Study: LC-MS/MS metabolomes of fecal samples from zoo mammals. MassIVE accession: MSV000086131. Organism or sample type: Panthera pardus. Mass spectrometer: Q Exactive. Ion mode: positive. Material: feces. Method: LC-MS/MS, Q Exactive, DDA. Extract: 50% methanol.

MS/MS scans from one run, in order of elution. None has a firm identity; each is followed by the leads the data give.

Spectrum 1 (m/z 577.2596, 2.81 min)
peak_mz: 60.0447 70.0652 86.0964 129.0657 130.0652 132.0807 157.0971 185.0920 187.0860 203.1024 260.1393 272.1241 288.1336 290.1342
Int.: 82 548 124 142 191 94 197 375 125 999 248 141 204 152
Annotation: Fragment formulas: 203.1024 C8H15N2O4+, 70.0652 C4H8N+. Tentative composition C26H37N6O9+.
Candidates for C26H36N6O9 [M+H]+, with the chance of each: CC(O)C(NC(=O)C(N)Cc1c[nH]c2ccccc12)C(=O)N1CCCC1C(=O)NC(CO)C(=O)NC(CO)C(=O)O (in silico), p=12%; other, p=88%

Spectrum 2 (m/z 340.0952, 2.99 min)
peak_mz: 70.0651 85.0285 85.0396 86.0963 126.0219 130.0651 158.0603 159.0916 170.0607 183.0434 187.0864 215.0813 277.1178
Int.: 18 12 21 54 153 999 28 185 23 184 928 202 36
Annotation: Formula candidates: C14H18N3O5S+ 0.86. Top candidate: [M+H]+ of C14H17N3O5S. If C14H18N3O5S+: fragments: 187.0864 C11H11N2O+, 130.0651 C9H8N+.

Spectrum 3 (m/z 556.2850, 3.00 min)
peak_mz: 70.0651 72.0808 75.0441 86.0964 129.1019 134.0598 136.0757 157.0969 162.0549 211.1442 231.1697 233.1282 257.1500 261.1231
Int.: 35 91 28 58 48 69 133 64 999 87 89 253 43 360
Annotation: Small ions: 157.0969 C7H13N2O2+, 136.0757 C8H10NO+, 86.0964 C5H12N+, 72.0808 C4H10N+. Formula candidates: C26H42N3O10+ 0.09.

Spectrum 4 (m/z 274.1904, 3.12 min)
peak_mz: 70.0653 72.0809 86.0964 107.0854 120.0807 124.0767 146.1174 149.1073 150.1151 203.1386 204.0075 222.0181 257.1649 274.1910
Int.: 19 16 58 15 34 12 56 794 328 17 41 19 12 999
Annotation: Formula candidates: C16H24N3O+ 0.71. Top candidate: [M+H]+ of C16H23N3O. If C16H24N3O+: main product ions: 149.1073 C9H13N2+, 120.0807 C8H10N+, 86.0964 C5H12N+.

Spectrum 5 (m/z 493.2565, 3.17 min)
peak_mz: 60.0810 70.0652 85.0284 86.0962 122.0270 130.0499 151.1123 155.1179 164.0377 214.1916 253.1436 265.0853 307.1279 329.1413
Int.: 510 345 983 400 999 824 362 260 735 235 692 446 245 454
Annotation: Small ions: 155.1179 C8H15N2O+, 151.1123 C10H15O+, 130.0499 C5H8NO3+, 86.0962 C5H12N+, 85.0284 C4H5O2+, 70.0652 C4H8N+, 60.0810 C3H10N+.

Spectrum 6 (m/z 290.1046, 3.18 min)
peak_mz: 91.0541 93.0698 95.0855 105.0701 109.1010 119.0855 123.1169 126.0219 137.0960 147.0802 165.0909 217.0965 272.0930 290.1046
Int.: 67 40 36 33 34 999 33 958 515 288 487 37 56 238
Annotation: Assigned ions: 165.0909 C10H13O2+, 147.0802 C10H11O+, 137.0960 C9H13O+, 126.0219 C2H8NO3S+, 119.0855 C9H11+, 91.0541 C7H7+. Tentatively the lipid FA 10:3;O amide of taurine (C12H19NO5S, [M+H]+).

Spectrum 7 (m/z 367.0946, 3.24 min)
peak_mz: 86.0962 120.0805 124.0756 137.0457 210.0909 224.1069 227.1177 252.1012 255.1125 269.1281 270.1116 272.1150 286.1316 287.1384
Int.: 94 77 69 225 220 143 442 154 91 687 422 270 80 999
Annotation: Mass differences fit SO3 to 287.1384. Formula candidates: C16H19N2O6S+ 0.80. Top candidate: [M+H]+ of C16H18N2O6S. If C16H19N2O6S+: fragments: 287.1384 C16H19N2O3+, 270.1116 C16H16NO3+, 269.1281 C16H17N2O2+, 227.1177 C14H15N2O+.

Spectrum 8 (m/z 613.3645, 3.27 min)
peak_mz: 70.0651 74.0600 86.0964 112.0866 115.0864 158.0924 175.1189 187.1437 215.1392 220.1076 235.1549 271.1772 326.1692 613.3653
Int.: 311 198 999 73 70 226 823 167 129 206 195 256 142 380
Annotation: Ion C27H49N8O8+, likely [M+H]+ of C27H48N8O8; structure open.

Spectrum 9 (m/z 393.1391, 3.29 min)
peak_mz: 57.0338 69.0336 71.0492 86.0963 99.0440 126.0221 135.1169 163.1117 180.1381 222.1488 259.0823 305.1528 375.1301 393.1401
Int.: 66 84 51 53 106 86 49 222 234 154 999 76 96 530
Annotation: Assigned ions: 375.1301 C17H19N4O6+, 259.0823 C12H11N4O3+, 180.1381 C11H18NO+, 163.1117 C11H15O+, 99.0440 C5H7O2+, 69.0336 C4H5O+. [M+H]+ of C17H20N4O7; a weak lead is COc1cc2c(cc1C)nc1c(=O)[nH]c(=O)nc-1n2CC(O)C(O)C(O)CO or something close to it. Class: Pteridines and derivatives.
Candidates for C17H20N4O7 [M+H]+, with the chance of each: Cc1cc2nc3c(=O)[nH]c(=O)nc-3n(CC(O)C(O)C(O)CO)c2cc1CO, p=23%; COc1cc2c(cc1C)nc1c(=O)[nH]c(=O)nc-1n2CC(O)C(O)C(O)CO, p=9%; Riboflavol, Cc1cc2nc3c(=O)n(O)c(=O)nc-3n(CC(O)C(O)C(O)CO)c2cc1C, p=7%; other, p=61%

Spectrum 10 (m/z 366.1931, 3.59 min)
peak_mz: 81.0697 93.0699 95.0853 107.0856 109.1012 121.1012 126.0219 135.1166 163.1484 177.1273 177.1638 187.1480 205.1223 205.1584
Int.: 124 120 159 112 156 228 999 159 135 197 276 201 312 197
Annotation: Assigned ions: 205.1223 C13H17O2+, 177.1638 C13H21+, 126.0219 C2H8NO3S+. Tentative composition C16H32NO6S+.

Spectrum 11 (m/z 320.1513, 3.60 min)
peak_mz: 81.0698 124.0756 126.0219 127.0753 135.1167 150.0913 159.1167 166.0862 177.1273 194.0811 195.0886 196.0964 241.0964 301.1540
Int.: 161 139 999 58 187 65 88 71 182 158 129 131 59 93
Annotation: Tentative composition C14H26NO5S+. This scan alone may not settle the call.

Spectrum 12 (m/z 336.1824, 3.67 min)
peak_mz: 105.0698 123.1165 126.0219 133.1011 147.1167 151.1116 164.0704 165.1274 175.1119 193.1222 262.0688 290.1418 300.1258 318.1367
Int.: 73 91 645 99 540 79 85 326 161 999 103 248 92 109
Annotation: Mass differences fit C2H6O to 290.1418. Ion C15H30NO5S+, likely [M+H]+ of C15H29NO5S; structure open. This scan alone may not settle the call.

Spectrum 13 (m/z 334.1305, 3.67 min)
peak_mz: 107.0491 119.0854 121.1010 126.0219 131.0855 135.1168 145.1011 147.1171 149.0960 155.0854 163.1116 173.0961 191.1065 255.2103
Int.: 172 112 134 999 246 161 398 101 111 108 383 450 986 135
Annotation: Ion C14H24NO6S+, likely [M+H]+ of C14H23NO6S; structure open.

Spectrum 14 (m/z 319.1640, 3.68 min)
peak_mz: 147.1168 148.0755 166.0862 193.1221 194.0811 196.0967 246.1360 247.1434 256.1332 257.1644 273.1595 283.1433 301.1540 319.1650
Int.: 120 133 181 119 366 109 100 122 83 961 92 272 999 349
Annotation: Mass differences fit H2O to 301.1540, 2 H2O to 283.1433. Ion C17H23N2O4+, likely [M+H]+ of C17H22N2O4; structure open. This scan alone may not settle the call.
Candidates for C17H22N2O4 [M+H]+, with the chance of each: CCc1c(Cc2[nH]c(C(=O)O)c(C)c2CC)[nH]c(C(=O)O)c1C, p=21%; other, p=79%

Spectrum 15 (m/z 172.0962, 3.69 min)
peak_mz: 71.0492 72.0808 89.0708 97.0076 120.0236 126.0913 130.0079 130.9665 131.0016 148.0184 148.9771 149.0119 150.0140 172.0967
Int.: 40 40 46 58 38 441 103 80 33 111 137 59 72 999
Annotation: Mass differences fit CH2O2 to 126.0913. Fragments: 126.0913 C7H12NO+, 72.0808 C4H10N+, 71.0492 C4H7O+. Ion C8H14NO3+, likely [M+H]+ of C8H13NO3; structure open.
